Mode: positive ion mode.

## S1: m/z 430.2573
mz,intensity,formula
84.044,15,C4H6NO+
152.034,17,C7H6NO3+
159.116,16,C12H15+
161.132,22,C12H17+
170.117,29,C9H16NO2+
173.132,24,C13H17+
182.117,25,C10H16NO2+
188.055,39,C7H10NO5+
199.148,16,C15H19+
201.164,15,C15H21+
210.112,18,C11H16NO3+
213.163,16,C16H21+
214.107,100,C10H16NO4+
269.189,17,C19H25O+
271.205,14,C19H27O+
380.221,19,C24H30NO3+ (CH6O2 lost)
390.070,24,
394.274,19,
398.232,19,C24H32NO4+ (CH4O lost)
411.289,18,
412.284,89,
413.293,20,
Assignment: Ion C25H36NO5+, likely [M+H]+ of C25H35NO5; structure open. Estimated probability 0.89. Retention 338 s.

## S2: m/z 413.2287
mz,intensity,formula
85.065,1,
113.059,1,
163.036,7,C7H8NaO3+
182.117,1,
214.107,2,
253.194,1,
271.205,2,C19H27O+
273.182,36,C16H26NaO2+
274.185,3,
295.169,1,
413.229,100,C23H34NaO5+ (precursor)
Assignment: Tentatively Tricycloalternarene D, CC(=O)COC(C)CCCC(C)C1=CCC2(C)OC3=C(CC12)C(=O)C(O)CC3 or a related isomer (C23H34O5, [M+Na]+). Estimated probability 0.51. Retention 348 s.
Structure candidates for C23H34O5 [M+Na]+, most likely first: Tricycloalternarene D, CC(=O)COC(C)CCCC(C)C1=CCC2(C)OC3=C(CC12)C(=O)C(O)CC3 42%; CC(=O)OCC(C)CCCC(C)C1=CCC2(C)OC3=C(CC12)C(=O)C(O)CC3 10%; none of these 48%

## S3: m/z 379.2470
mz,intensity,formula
81.070,29,C6H9+
95.049,35,C6H7O+
95.085,24,C7H11+
109.101,30,C8H13+
119.085,20,C9H11+
121.101,30,C9H13+
132.081,25,
143.070,23,C7H11O3+
147.117,21,C11H15+
152.070,34,
170.081,26,
189.163,33,C14H21+
191.179,32,C14H23+
211.148,31,
225.163,25,
226.951,23,
237.163,46,
240.966,100,
251.179,21,C19H23+
279.174,24,C20H23O+
336.195,44,
379.247,51,C22H35O5+ (precursor)
Assignment: Ion C22H35O5+, likely [M+H]+ of C22H34O5; structure open. Likely class: Prenol lipids. Estimated probability 0.83. Retention 354 s.

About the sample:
Organism or sample type: Alternaria
Mass spectrometer: Q Exactive
Extract: ethyl acetate
Time: 3 weeks
Material: fungal culture extract
Method: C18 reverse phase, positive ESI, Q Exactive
Title: Chemical and Genetic Fungal Diversity
